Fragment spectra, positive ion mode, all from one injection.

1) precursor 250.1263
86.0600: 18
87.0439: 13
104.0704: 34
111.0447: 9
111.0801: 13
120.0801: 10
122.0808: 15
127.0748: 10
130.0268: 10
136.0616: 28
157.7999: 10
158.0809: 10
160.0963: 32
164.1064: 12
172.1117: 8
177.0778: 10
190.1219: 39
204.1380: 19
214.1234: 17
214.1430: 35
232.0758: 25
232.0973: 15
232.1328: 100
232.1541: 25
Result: Fragments with one fitting formula: 172.1117 C12H14N+, 158.0809 C7H12NO3+, 122.0808 C4H12NO3+, 120.0801 C8H10N+, 111.0801 C7H11O+, 86.0600 C4H8NO+. Observed at 0.6 min.

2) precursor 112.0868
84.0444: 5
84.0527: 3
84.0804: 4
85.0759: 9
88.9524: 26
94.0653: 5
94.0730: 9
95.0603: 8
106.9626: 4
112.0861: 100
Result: C5H10N3+; most likely C5H9N3 as [M+H]+. No structure assigned. Observed at 0.6 min.

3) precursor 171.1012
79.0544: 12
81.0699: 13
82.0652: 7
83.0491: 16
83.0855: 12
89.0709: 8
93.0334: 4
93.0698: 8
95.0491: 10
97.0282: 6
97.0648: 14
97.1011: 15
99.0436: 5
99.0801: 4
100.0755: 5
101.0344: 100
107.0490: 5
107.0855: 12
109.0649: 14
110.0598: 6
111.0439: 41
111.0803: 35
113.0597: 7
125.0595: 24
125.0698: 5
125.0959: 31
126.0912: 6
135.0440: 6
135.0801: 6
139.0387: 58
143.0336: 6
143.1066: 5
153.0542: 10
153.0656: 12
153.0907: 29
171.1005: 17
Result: C9H15O3+; most likely C9H14O3 as [M+H]+. No structure assigned. Confidence 0.87. Observed at 0.6 min.
Annotated peaks: 79.0544 C6H7+ (C3H8O3 lost); 81.0699 C6H9+ (C3H6O3 lost); 83.0491 C5H7O+ (C4H8O2 lost); 83.0855 C6H11+ (C3H4O3 lost); 93.0334 C6H5O+ (C3H10O2 lost); 93.0698 C7H9+ (C2H6O3 lost); 95.0491 C6H7O+ (C3H8O2 lost); 97.0282 C5H5O2+ (C4H10O lost); 97.0648 C6H9O+ (C3H6O2 lost); 97.1011 C7H13+ (C2H2O3 lost); 99.0436 C5H7O2+ (C4H8O lost); 99.0801 C6H11O+ (C3H4O2 lost); 107.0490 C7H7O+ (C2H8O2 lost); 107.0855 C8H11+ (CH2O2 + H2O lost); 109.0649 C7H9O+ (C2H6O2 lost); 111.0439 C6H7O2+ (C3H8O lost); 111.0803 C7H11O+ (C2H4O2 lost); 113.0597 C6H9O2+ (C3H6O lost); 125.0595 C7H9O2+ (C2H6O lost); 143.1066 C8H15O2+ (CO lost); 153.0907 C9H13O2+ (H2O lost); 171.1005 C9H15O3+ precursor
Structure candidates for C9H14O3 [M+H]+, most likely first: 4-hydroxybut-2-enyl 2-methylbut-2-enoate, CC=C(C)C(=O)OCC=CCO 16%; 4-hydroxybut-2-enyl 3-methylbut-2-enoate, CC(C)=CC(=O)OCC=CCO 6%; none of these 78%

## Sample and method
Source given for the study: Homo sapiens
MS platform: Q Exactive
Run details: material: surface swab; setting: house; extract: ethanol
Title: Homechem LCMS data
